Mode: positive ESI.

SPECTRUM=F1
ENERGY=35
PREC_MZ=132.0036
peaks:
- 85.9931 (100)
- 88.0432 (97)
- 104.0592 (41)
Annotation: Reads as inorganic or metal-containing ion. This scan alone may not settle the call. Estimated probability 0.77. Retention 76 s.

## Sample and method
Study organism: Cucurbita maxima
Instrument: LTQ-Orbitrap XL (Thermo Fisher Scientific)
Sample metadata: treatment: raw; organism: Cucurbita maxima; tissue: fruit
Data set: LC-MS analysis of boiled squash
Repository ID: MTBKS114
